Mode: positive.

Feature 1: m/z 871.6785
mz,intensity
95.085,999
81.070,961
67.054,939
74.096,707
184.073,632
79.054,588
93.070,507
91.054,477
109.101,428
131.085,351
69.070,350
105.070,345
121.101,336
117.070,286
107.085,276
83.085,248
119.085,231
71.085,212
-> Low-mass fragments fit 131.085 C10H11+, 119.085 C9H11+, 117.070 C9H9+, 109.101 C8H13+, 107.085 C8H11+, 105.070 C8H9+, 95.085 C7H11+, 93.070 C7H9+, 91.054 C7H7+, 83.085 C6H11+, 81.070 C6H9+, 79.054 C6H7+, 74.096 C4H12N+, 71.085 C5H11+, 69.070 C5H9+, 67.054 C5H7+. Energy setting: 27.5.

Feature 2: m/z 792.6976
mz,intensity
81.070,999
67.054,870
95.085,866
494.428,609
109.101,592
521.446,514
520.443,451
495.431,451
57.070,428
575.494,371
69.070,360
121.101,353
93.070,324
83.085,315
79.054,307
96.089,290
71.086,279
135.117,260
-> Tentative composition C49H92NO6+. Energy setting: 27.5.

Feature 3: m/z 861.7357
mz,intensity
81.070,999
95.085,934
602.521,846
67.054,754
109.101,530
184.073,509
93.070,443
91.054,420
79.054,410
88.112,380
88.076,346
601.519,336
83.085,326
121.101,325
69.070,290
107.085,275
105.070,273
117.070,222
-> Low-mass fragments fit 117.070 C9H9+, 109.101 C8H13+, 107.085 C8H11+, 105.070 C8H9+, 95.085 C7H11+, 93.070 C7H9+, 91.054 C7H7+, 88.112 C5H14N+, 88.076 C4H10NO+, 83.085 C6H11+, 81.070 C6H9+, 79.054 C6H7+, 69.070 C5H9+, 67.054 C5H7+. Energy setting: 27.5.

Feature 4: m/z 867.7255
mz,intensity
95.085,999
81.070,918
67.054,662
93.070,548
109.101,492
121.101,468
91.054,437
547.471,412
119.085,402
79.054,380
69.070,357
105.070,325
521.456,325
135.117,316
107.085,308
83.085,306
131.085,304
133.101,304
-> Tentative composition C55H96NO6+. Energy setting: 27.5.

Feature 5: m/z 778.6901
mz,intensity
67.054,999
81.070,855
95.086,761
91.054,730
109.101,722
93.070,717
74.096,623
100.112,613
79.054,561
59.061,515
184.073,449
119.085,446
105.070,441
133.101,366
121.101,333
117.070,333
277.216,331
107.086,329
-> Low-mass fragments fit 133.101 C10H13+, 119.085 C9H11+, 117.070 C9H9+, 109.101 C8H13+, 107.086 C8H11+, 105.070 C8H9+, 100.112 C6H14N+, 95.086 C7H11+, 93.070 C7H9+, 91.054 C7H7+, 81.070 C6H9+, 79.054 C6H7+, 74.096 C4H12N+, 67.054 C5H7+, 59.061 C2H7N2+. Energy setting: 27.5.

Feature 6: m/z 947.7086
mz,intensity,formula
81.070,999,C6H9+
67.054,977,C5H7+
91.054,833,C7H7+
79.054,773,C6H7+
93.070,770,C7H9+
95.085,745,C7H11+
105.070,464,C8H9+
119.085,461,C9H11+
107.085,455,C8H11+
74.096,437,
102.128,391,
133.101,373,C10H13+
131.085,360,C10H11+
109.101,341,C8H13+
69.070,327,C5H9+
121.101,325,
117.070,317,C9H9+
947.698,307,C61H96NaO6+ (precursor)
-> Ion C61H96NaO6+, likely [M+Na]+ of C61H96O6; structure open. Energy setting: 27.5.

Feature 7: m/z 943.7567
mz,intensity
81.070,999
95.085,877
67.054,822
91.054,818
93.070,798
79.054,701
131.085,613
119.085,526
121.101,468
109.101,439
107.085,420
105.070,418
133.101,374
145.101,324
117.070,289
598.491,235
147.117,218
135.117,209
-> Tentative composition C61H100NO6+. Energy setting: 27.5.

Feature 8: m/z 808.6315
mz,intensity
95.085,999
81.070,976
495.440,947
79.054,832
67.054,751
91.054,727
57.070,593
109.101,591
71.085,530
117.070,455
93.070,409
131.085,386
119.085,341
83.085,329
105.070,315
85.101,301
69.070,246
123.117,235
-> Low-mass fragments fit 131.085 C10H11+, 119.085 C9H11+, 117.070 C9H9+, 109.101 C8H13+, 105.070 C8H9+, 95.085 C7H11+, 93.070 C7H9+, 91.054 C7H7+, 85.101 C6H13+, 83.085 C6H11+, 81.070 C6H9+, 79.054 C6H7+, 71.085 C5H11+, 69.070 C5H9+, 67.054 C5H7+, 57.070 C4H9+. Energy setting: 27.5.
